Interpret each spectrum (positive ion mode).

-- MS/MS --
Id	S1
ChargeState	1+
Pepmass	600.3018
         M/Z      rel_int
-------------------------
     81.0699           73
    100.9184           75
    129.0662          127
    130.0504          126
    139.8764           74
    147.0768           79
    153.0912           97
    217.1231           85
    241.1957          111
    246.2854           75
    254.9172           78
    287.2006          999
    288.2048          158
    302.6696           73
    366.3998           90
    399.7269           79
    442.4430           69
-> Best ion formula, uncertain: C29H46NO12+. Eluted at 3.9 min.
Annotated peaks: 81.0699 C6H9+; 153.0912 C9H13O2+; 217.1231 C14H17O2+; 241.1957 C18H25+; 287.2006 C19H27O2+

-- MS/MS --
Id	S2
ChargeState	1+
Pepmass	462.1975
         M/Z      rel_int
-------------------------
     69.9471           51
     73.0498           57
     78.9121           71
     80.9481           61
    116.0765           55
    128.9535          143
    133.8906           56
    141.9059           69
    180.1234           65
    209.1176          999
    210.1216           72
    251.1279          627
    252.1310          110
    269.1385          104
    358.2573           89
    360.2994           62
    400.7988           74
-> Best ion formula, uncertain: C20H32NO11+. A better scan would help confirm this. Eluted at 4.0 min.
Annotated peaks: 180.1234 C7H18NO4+; 209.1176 C12H17O3+; 251.1279 C14H19O4+; 269.1385 C14H21O5+

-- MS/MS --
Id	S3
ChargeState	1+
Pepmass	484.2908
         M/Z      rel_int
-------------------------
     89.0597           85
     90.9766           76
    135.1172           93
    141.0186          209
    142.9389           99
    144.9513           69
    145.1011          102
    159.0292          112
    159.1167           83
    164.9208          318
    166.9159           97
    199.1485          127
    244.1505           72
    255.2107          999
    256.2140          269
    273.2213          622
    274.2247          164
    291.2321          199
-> Likely Androsterone glucuronide, CC12CCC3C(CCC4CC(OC5OC(C(=O)O)C(O)C(O)C5O)CCC43C)C1CCC2=O or a close isomer (C25H38O8, [M+NH4]+). Class: Steroids and steroid derivatives. Eluted at 4.0 min.
Annotated peaks: 89.0597 C4H9O2+; 135.1172 C10H15+; 141.0186 C6H5O4+; 145.1011 C11H13+; 159.0292 C6H7O5+; 159.1167 C12H15+; 199.1485 C15H19+; 255.2107 C19H27+; 273.2213 C19H29O+; 291.2321 C19H31O2+
Structure candidates for C25H38O8 [M+NH4]+, most likely first: Androsterone glucuronide, CC12CCC3C(CCC4CC(OC5OC(C(=O)O)C(O)C(O)C5O)CCC43C)C1CCC2=O 72%; 5alpha-dihydrotestosterone 17-O-(beta-glucuronate), CC12CCC(=O)CC1CCC1C2CCC2(C)C(OC3OC(C(=O)O)C(O)C(O)C3O)CCC12 12%; none of these 16%

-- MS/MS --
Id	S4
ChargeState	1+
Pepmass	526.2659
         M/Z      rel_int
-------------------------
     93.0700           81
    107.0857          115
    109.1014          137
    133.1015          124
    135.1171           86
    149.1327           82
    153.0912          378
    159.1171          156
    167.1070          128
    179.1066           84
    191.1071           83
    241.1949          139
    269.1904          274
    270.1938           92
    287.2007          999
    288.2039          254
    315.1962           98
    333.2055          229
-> Likely formula C26H36O10 ([M+NH4]+, ion C26H40NO10+). Eluted at 4.0 min.
Annotated peaks: 93.0700 C7H9+; 107.0857 C8H11+; 109.1014 C8H13+; 133.1015 C10H13+; 135.1171 C10H15+; 149.1327 C11H17+; 153.0912 C9H13O2+; 159.1171 C12H15+; 167.1070 C10H15O2+; 179.1066 C11H15O2+; 191.1071 C12H15O2+; 241.1949 C18H25+; 269.1904 C19H25O+; 287.2007 C19H27O2+; 315.1962 C20H27O3+

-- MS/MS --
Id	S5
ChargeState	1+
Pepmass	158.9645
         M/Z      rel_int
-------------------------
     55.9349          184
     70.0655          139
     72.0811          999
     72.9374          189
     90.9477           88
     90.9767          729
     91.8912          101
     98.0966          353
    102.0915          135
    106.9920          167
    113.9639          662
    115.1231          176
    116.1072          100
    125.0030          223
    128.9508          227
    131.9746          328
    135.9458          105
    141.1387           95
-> Likely inorganic or metal-containing ion. A better scan would help confirm this. Eluted at 4.0 min.

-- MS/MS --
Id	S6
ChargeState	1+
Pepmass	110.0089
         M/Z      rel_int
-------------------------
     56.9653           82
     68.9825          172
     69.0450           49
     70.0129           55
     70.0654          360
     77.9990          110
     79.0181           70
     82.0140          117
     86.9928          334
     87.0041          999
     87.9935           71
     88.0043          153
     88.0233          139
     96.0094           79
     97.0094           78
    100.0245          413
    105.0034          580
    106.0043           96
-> Probably not a sample metabolite as such: magnesium adduct ion, MgC3H4NO2+. Eluted at 4.0 min.

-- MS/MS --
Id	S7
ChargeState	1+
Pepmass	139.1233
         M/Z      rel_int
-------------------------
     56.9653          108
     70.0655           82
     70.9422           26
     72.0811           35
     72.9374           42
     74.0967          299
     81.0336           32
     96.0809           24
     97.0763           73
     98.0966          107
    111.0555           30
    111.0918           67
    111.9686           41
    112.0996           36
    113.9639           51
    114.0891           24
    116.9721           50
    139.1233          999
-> Best ion formula, uncertain: C8H15N2+. The call may need more than this one scan. Eluted at 4.0 min.
Annotated peaks: 70.0655 C4H8N+; 72.0811 C4H10N+; 74.0967 C4H12N+; 96.0809 C6H10N+; 97.0763 C5H9N2+; 98.0966 C6H12N+; 111.0918 C6H11N2+; 139.1233 C8H15N2+ precursor

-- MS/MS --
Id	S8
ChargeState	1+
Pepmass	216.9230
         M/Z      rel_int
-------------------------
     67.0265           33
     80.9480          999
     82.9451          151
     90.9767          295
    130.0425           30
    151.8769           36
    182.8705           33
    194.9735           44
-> Probably not a sample metabolite as such: salt cluster ion, C2O2ClF3Na3+. Eluted at 4.1 min.

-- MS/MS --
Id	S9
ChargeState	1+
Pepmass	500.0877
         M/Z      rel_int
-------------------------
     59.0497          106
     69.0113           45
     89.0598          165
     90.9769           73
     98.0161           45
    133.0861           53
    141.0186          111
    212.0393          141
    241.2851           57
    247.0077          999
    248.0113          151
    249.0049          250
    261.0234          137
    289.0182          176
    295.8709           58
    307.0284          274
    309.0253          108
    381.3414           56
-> Likely formula C22H20Cl2O8 ([M+NH4]+, ion C22H24Cl2NO8+). A better scan would help confirm this. Eluted at 4.1 min.
Annotated peaks: 59.0497 C3H7O+; 89.0598 C4H9O2+; 133.0861 C6H13O3+; 141.0186 C6H5O4+; 212.0393 C14H9Cl+•; 247.0077 C14H9Cl2+; 261.0234 C15H11Cl2+; 289.0182 C16H11Cl2O+; 307.0284 C16H13Cl2O2+; 309.0253 C10H12ClNO8+•

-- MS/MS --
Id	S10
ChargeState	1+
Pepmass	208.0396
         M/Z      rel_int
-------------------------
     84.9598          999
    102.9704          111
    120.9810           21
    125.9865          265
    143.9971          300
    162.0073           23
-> Probably not a sample metabolite as such: calcium adduct ion, CaC7H10N3O2+. Eluted at 4.1 min.

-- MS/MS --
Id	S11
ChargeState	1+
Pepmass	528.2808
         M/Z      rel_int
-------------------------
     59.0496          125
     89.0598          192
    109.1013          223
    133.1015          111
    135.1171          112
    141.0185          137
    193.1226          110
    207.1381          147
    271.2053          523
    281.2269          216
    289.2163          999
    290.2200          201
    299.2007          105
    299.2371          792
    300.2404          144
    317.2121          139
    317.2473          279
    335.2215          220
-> Likely formula C26H38O10 ([M+NH4]+, ion C26H42NO10+). Eluted at 4.1 min.
Annotated peaks: 59.0496 C3H7O+; 89.0598 C4H9O2+; 109.1013 C8H13+; 133.1015 C10H13+; 135.1171 C10H15+; 141.0185 C6H5O4+; 193.1226 C12H17O2+; 207.1381 C13H19O2+; 271.2053 C19H27O+; 281.2269 C21H29+; 289.2163 C19H29O2+; 299.2007 C20H27O2+; 299.2371 C21H31O+; 317.2121 C20H29O3+; 317.2473 C21H33O2+; 335.2215 C20H31O4+

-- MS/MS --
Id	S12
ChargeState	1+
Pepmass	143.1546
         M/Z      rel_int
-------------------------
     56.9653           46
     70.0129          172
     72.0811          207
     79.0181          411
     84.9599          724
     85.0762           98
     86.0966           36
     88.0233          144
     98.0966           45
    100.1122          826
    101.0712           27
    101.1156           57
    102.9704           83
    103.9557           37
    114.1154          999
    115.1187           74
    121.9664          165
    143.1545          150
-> Likely formula C8H18N2 ([M+H]+, ion C8H19N2+). Eluted at 4.1 min.
Annotated peaks: 72.0811 C4H10N+; 85.0762 C4H9N2+; 98.0966 C6H12N+; 100.1122 C6H14N+; 143.1545 C8H19N2+ precursor

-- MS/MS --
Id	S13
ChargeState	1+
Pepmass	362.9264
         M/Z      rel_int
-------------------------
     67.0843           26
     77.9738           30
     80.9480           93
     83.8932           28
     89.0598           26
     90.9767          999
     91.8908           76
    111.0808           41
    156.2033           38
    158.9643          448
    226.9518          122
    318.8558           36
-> Likely inorganic or metal-containing ion. Eluted at 4.1 min.

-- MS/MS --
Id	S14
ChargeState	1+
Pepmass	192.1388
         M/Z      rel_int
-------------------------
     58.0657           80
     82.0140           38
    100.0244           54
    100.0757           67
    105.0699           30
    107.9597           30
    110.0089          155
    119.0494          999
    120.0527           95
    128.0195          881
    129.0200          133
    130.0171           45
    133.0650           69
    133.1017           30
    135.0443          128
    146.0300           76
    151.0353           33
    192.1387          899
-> Composition C12H18NO+; not identified further. Eluted at 4.1 min.

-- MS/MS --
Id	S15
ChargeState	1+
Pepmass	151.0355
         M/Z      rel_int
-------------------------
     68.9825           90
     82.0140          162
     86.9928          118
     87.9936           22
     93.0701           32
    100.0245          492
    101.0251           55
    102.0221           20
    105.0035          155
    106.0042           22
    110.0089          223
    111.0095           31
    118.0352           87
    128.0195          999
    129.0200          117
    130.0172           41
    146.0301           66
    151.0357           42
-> Probably not a sample metabolite as such: magnesium adduct ion, MgC5H7N2O2+. Eluted at 4.2 min.

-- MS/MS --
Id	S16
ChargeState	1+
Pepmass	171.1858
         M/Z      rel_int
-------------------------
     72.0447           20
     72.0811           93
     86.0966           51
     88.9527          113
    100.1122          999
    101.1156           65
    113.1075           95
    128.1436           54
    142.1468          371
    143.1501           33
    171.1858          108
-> Likely formula C10H22N2 ([M+H]+, ion C10H23N2+). Eluted at 4.2 min.
Annotated peaks: 72.0811 C4H10N+; 86.0966 C5H12N+; 100.1122 C6H14N+; 113.1075 C6H13N2+; 128.1436 C8H18N+; 171.1858 C10H23N2+ precursor
Structure candidates for C10H22N2 [M+H]+, most likely first: N,N,N',N'-tetraethylethene-1,2-diamine, CCN(C=CN(CC)CC)CC 17%; none of these 83%

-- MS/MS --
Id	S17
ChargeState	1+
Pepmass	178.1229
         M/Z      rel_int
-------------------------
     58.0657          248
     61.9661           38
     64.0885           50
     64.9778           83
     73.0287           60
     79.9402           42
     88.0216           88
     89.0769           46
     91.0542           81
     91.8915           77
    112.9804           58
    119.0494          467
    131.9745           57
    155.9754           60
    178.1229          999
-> Composition C11H16NO+; not identified further. A better scan would help confirm this. Eluted at 4.2 min.
Annotated peaks: 58.0657 C3H8N+; 91.0542 C7H7+; 119.0494 C8H7O+; 178.1229 C11H16NO+ precursor
Structure candidates for C11H16NO [M]+, most likely first: trimethyl(phenacyl)azanium, C[N+](C)(C)CC(=O)c1ccccc1 36%; (2-formylphenyl)methyl-trimethylazanium, C[N+](C)(C)Cc1ccccc1C=O 13%; (3-formylphenyl)methyl-trimethylazanium, C[N+](C)(C)Cc1cccc(C=O)c1 9%; (4-formylphenyl)methyl-trimethylazanium, C[N+](C)(C)Cc1ccc(C=O)cc1 3%; none of these 39%

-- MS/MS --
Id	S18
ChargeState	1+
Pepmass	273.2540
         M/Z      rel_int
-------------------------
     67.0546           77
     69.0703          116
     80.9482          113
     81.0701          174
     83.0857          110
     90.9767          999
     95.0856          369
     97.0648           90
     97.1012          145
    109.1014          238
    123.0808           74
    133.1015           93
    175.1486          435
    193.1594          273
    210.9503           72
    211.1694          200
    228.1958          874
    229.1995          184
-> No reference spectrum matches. No confident formula. Neutral losses: C2H7N to 228.1958. By mass alone: 109.1014 C8H13+, 97.1012 C7H13+, 95.0856 C7H11+, 83.0857 C6H11+, 81.0701 C6H9+, 69.0703 C5H9+, 67.0546 C5H7+. Eluted at 4.2 min.

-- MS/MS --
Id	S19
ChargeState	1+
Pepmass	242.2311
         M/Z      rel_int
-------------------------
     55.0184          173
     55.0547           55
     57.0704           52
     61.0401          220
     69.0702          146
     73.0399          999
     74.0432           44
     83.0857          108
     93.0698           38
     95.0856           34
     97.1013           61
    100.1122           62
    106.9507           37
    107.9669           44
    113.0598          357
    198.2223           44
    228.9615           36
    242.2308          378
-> Likely formula C14H28N2O ([M+H]+, ion C14H29N2O+). What was isolated is the M+1 isotope of that ion. Eluted at 4.2 min.

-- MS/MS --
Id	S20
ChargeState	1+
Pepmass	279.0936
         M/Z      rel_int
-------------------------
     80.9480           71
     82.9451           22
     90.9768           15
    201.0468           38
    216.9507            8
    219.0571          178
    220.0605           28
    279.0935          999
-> Best ion formula, uncertain: C18H16OP+. Eluted at 4.2 min.

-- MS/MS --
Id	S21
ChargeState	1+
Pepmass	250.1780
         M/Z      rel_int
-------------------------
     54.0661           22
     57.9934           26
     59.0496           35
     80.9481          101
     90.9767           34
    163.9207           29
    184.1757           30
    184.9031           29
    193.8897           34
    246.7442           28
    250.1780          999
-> Composition C13H25NNaO2+; not identified further. Another ion of the same compound would help confirm this. Eluted at 4.2 min.

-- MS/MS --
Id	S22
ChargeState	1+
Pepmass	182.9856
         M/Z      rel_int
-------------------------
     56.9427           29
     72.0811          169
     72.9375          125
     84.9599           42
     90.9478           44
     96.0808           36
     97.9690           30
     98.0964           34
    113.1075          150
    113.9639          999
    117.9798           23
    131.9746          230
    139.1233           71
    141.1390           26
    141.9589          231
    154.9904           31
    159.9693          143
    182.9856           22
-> Likely inorganic or metal-containing ion. Eluted at 4.3 min.

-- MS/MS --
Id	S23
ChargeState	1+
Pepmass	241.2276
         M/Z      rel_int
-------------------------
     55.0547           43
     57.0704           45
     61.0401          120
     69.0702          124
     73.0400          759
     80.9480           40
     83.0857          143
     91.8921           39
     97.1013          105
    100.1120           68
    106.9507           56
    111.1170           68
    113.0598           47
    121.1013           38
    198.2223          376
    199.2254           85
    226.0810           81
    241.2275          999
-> Likely formula C14H28N2O ([M+H]+, ion C14H29N2O+). Eluted at 4.4 min.
Annotated peaks: 55.0547 C4H7+; 57.0704 C4H9+; 69.0702 C5H9+; 73.0400 C2H5N2O+; 83.0857 C6H11+; 97.1013 C7H13+; 100.1120 C6H14N+; 111.1170 C8H15+; 121.1013 C9H13+; 198.2223 C13H28N+; 241.2275 C14H29N2O+ precursor
Structure candidates for C14H28N2O [M+H]+, most likely first: 5,5-dipentyl-1,3-diazinan-2-one, CCCCCC1(CCCCC)CNC(=O)NC1 8%; 4-undecylimidazolidin-2-one, CCCCCCCCCCCC1CNC(=O)N1 8%; none of these 84%

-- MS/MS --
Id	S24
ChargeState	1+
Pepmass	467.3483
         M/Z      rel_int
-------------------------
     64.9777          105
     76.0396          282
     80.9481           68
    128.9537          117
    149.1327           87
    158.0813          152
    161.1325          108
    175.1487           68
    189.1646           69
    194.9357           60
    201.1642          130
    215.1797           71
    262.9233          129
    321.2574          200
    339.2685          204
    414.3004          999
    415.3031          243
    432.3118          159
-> Likely Glycoursodeoxycholic acid, CC(CCC(=O)NCC(=O)O)C1CCC2C3C(O)CC4CC(O)CCC4(C)C3CCC12C or a close isomer (C26H43NO5, [M+NH4]+). Class: Steroids and steroid derivatives. Eluted at 4.4 min.
Annotated peaks: 76.0396 C2H6NO2+; 149.1327 C11H17+; 158.0813 C7H12NO3+; 161.1325 C12H17+; 175.1487 C13H19+; 189.1646 C14H21+; 201.1642 C15H21+; 215.1797 C16H23+; 321.2574 C24H33+; 339.2685 C24H35O+; 414.3004 C26H40NO3+; 432.3118 C26H42NO4+

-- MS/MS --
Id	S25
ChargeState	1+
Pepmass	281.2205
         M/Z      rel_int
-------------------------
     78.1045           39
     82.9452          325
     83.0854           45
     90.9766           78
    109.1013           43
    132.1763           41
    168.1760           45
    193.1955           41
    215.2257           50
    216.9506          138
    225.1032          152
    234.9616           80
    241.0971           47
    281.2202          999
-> Composition C14H30N2NaO2+; not identified further. Another ion of the same compound would help confirm this. Eluted at 4.4 min.

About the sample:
Source: Homo sapiens
MS platform: Q Exactive
Material: serum
Study: U19 T1000 Serum Untargeted Metabolomics
